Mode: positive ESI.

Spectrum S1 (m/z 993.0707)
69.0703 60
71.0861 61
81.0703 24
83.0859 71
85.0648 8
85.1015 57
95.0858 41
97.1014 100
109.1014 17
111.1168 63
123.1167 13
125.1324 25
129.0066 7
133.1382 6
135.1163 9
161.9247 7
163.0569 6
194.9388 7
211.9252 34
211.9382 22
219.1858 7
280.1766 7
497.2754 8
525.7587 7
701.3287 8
Small ions: 111.1168 C8H15+, 97.1014 C7H13+, 83.0859 C6H11+, 71.0861 C5H11+, 69.0703 C5H9+. tR 1279 s. CE 30.

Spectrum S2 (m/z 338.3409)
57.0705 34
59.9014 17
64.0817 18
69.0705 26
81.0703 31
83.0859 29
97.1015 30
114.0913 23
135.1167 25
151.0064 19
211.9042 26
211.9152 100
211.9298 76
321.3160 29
Tentative composition C22H44NO+. A better scan would help confirm this. tR 1279 s. CE 30.

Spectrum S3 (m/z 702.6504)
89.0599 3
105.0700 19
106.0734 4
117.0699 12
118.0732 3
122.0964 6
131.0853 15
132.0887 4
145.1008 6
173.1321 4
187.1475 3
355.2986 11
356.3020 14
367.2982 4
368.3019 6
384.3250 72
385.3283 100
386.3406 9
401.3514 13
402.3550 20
Small ions: 131.0853 C10H11+, 122.0964 C8H12N+, 117.0699 C9H9+, 105.0700 C8H9+. The spectrum may be mixed. tR 1279 s. CE 30.

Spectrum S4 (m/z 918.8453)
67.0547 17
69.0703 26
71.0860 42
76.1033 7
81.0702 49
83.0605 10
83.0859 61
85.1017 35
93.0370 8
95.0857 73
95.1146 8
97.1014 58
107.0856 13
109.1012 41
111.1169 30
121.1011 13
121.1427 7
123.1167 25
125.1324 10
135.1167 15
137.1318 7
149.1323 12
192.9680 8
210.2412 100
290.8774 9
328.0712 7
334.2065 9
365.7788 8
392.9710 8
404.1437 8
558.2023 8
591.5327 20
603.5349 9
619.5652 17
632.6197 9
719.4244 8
Ion formula C58H112NO6+; adduct and structure open. Class: Glycerolipids. Estimated probability 0.98. tR 1279 s. CE 30.

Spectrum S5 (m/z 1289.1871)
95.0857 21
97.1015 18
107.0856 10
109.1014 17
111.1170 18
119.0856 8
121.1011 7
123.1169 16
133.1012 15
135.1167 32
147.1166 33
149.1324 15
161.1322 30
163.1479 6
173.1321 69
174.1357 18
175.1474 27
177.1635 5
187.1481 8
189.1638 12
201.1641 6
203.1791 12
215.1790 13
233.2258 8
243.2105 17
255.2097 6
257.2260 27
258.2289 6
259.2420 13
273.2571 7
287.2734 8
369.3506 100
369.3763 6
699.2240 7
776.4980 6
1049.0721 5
Small ions: 173.1321 C13H17+, 161.1322 C12H17+, 147.1166 C11H15+, 135.1167 C10H15+, 95.0857 C7H11+. tR 1280 s. CE 30.

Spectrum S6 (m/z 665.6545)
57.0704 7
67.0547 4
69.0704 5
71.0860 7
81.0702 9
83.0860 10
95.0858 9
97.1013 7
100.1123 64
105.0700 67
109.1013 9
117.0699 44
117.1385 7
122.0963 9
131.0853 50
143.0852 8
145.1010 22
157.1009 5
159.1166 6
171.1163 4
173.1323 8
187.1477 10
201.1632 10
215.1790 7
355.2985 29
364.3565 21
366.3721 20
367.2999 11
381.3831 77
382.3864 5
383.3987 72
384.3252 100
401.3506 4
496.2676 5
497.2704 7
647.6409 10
Likely formula C42H84N2O3 ([M+H]+, ion C42H85N2O3+). tR 1280 s. CE 30.

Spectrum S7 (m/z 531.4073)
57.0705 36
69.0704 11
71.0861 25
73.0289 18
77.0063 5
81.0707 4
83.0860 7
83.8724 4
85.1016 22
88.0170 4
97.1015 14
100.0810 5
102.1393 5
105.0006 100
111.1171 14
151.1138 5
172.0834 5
[M+H]+ of C30H58O5S; probably CCCCCCCCCCCCOC(=O)CCSCCC(=O)OCCCCCCC(O)CCCCC or a near isomer. Class: Carboxylic acids and derivatives. Estimated probability 0.85. tR 1280 s. CE 30.
Ranked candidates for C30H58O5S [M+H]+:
Didodecyl 3,3'-sulphinylbispropionate, CCCCCCCCCCCCOC(=O)CC[S+]([O-])CCC(=O)OCCCCCCCCCCCC: 30%
CCCCCCCCCCCCOC(=O)CCSCCC(=O)OCCCCCCC(O)CCCCC: 5%
CCCCCCCCCCCCOC(=O)CCSCC(O)C(=O)OCCCCCCCCCCCC: 4%
CC(C)CCCCCCCCCOC(=O)CC[S+]([O-])CCC(=O)OCCCCCCCCCC(C)C (in silico): 3%
CCCCCCCCCCCCOC(=O)CCSCCC(=O)OCCCCCCCCCCCCO (in silico): 3%
not listed: 55%

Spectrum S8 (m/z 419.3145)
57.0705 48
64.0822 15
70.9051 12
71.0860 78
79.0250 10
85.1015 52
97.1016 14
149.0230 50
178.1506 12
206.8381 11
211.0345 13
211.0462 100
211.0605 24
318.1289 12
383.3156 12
Likely formula C26H42O4 ([M+H]+, ion C26H43O4+). Class: Benzene and substituted derivatives. Estimated probability 0.85. tR 1280 s. CE 30.
Ranked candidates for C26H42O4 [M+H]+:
Maxacalcitol, C=C1C(=CC=C2CCCC3(C)C2CCC3C(C)OCCC(C)(C)O)CC(O)CC1O: 44%
Diisononyl phthalate, CC(C)CCCCCCOC(=O)c1ccccc1C(=O)OCCCCCCC(C)C: 9%
Octyl decyl phthalate, CCCCCCCCCCOC(=O)c1ccccc1C(=O)OCCCCCCCC: 7%
Dinonyl phthalate, CCCCCCCCCOC(=O)c1ccccc1C(=O)OCCCCCCCCC: 4%
not listed: 36%

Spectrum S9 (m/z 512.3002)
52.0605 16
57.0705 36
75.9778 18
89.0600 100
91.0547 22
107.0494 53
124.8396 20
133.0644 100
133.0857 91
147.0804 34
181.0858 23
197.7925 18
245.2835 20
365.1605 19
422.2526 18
Small ions: 133.0857 C6H13O3+, 107.0494 C7H7O+, 91.0547 C7H7+, 89.0600 C4H9O2+. The spectrum may be mixed. tR 1281 s. CE 30.

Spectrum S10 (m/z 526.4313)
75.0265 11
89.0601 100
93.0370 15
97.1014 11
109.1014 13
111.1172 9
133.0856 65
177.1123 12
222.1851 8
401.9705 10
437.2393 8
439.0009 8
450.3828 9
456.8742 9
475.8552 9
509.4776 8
Likely formula C27H56O8 ([M+NH4]+, ion C27H60NO8+). Class: Organooxygen compounds. A better scan would help confirm this. Estimated probability 0.92. tR 1281 s. CE 30.
Ranked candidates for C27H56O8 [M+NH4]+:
CCCCCCCCCCCCCOCCOCCOCCOCCOCCOCCOCCO: 17%
CCCCCCCCCCCC(C)OCCOCCOCCOCCOCCOCCOCCO (in silico): 9%
not listed: 74%

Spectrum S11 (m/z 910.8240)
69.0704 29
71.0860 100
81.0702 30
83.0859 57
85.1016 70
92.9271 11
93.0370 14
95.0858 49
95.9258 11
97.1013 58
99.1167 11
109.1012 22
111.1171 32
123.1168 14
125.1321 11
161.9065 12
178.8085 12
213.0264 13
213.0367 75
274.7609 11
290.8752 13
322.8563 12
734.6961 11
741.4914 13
Small ions: 97.1013 C7H13+, 95.0858 C7H11+, 85.1016 C6H13+, 83.0859 C6H11+, 71.0860 C5H11+. tR 1281 s. CE 30.

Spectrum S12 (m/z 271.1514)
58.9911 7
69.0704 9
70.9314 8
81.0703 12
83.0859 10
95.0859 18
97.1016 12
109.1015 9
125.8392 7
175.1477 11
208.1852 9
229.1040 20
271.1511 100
Tentative composition C10H19N6O3+. The call may need more than this one scan. Estimated probability 0.62. tR 1281 s. CE 30.

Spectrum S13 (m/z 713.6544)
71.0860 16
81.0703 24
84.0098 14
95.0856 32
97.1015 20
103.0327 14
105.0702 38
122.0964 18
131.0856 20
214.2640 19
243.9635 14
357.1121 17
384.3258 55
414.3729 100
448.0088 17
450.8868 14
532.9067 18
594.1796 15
Tentative formulas, best first: C46H85N2O3+ (score 0.84, explains 59%). The first would be C46H84N2O3 as [M+H]+. Small ions: 131.0856 C10H11+, 105.0702 C8H9+, 97.1015 C7H13+, 95.0856 C7H11+, 81.0703 C6H9+. tR 1281 s. CE 30.

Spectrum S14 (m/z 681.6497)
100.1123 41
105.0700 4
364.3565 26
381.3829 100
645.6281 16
Ion formula C42H85N2O4+; adduct and structure open. tR 1281 s. CE 30.

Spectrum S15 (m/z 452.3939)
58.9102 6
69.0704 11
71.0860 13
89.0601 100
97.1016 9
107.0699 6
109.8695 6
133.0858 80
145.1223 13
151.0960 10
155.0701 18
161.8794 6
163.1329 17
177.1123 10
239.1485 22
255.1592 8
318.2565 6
Likely formula C24H50O6 ([M+NH4]+, ion C24H54NO6+). Estimated probability 0.78. tR 1281 s. CE 30.
Ranked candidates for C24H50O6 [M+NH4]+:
CCCCCCCCCCCCCCOCCOCCOCCOCCOCCO: 16%
CCCCCCCCCCOCCOCCOCCOCCOCCOCCCC: 9%
not listed: 75%

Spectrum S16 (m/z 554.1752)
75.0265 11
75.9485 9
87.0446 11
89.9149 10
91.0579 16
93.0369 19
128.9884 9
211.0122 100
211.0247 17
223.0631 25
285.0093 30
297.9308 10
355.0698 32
Reads as siloxane background ion. Estimated probability 0.95. tR 1282 s. CE 30.

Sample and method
Acquired on: Thermo Q Exactive HF-X Orbitrap
Run details: run type: pooled QC; method: reversed phase C30, polarity switching; chromatography: Reversed phase; Thermo Accucore C30 (150 x 2.1 mm, 2.6 µm); material: Blood (plasma); sec fraction: QC Pool
Study: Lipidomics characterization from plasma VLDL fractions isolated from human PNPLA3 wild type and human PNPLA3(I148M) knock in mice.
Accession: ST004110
